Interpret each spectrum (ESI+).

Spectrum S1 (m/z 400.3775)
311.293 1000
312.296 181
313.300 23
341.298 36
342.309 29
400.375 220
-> Tentatively 2-hydroxyethyl-dimethyl-(2-octadecanoyloxyethyl)azanium, CCCCCCCCCCCCCCCCCC(=O)OCC[N+](C)(C)CCO or a related isomer (C24H50NO3, [M]+). RT = 9.1 min.
Peak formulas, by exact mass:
400.375 = precursor
311.293 = C20H39O2+ loss of C4H11NO
Ranked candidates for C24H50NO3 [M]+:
59% 2-hydroxyethyl-dimethyl-(2-octadecanoyloxyethyl)azanium, CCCCCCCCCCCCCCCCCC(=O)OCC[N+](C)(C)CCO
41% other

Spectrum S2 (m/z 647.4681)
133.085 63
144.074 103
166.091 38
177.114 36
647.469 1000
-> Best ion formula, uncertain: C33H68NaO10+. This scan alone may not settle the call. RT = 9.9 min

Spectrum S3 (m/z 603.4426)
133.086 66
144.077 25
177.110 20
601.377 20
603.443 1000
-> Likely formula C31H64O9 ([M+Na]+, ion C31H64NaO9+). This scan alone may not settle the call. RT = 9.9 min.
Ranked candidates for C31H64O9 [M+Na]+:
12% CCCCCCCCCCCCCOCCOCCOCCOCCOCCOCCOCCOCCOCC
4% CCCCCCCCCCCCCCCOCCOCCOCCOCCOCCOCCOCCOCCO
3% CCCCCCCCCCCCOCC(C)OCC(C)OCC(C)OCCOCCOCCOCCOCCO
81% other

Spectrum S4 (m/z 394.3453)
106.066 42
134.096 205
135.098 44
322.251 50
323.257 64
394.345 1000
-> [M+H]+ of C28H43N, probably DODPA, CC(C)(C)CC(C)(C)c1ccc(Nc2ccc(C(C)(C)CC(C)(C)C)cc2)cc1. RT = 12.0 min.
Peak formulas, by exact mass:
394.345 = precursor
322.251 = C23H32N+ loss of C5H12
134.096 = C9H12N+
106.066 = C7H8N+
Ranked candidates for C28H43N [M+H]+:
70% DODPA, CC(C)(C)CC(C)(C)c1ccc(Nc2ccc(C(C)(C)CC(C)(C)C)cc2)cc1
12% CCCCCC(C)(C)c1ccc(Nc2ccc(C(C)(C)CCCCC)cc2)cc1
4% CCC(C)(C)C(C)(C)c1ccc(Nc2ccc(C(C)(C)C(C)(C)CC)cc2)cc1
14% other

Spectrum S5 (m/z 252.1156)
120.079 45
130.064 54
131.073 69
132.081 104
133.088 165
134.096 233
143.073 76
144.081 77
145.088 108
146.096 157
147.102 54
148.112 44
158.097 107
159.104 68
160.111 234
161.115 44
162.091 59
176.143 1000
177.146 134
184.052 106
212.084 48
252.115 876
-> Mass differences fit C5H8 to 184.052. Formula candidates: C12H18N3OS+ (91% of fragment height). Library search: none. RT = 14.2 min

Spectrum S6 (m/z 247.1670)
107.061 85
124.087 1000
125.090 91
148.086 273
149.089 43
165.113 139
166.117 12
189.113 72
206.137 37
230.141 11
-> Best ion formula, uncertain: C12H19N6+. RT = 14.2 min.
Peak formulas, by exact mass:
189.113 = C10H13N4+ loss of C2H6N2
165.113 = C8H13N4+ loss of C4H6N2
148.086 = C8H10N3+ loss of C4H9N3
124.087 = C6H10N3+ loss of C6H9N3
107.061 = C6H7N2+ loss of C6H12N4

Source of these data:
Species named by the depositors: Homo sapiens
Acquired on: maXis
This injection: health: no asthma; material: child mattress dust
Data set: Mattress Dust
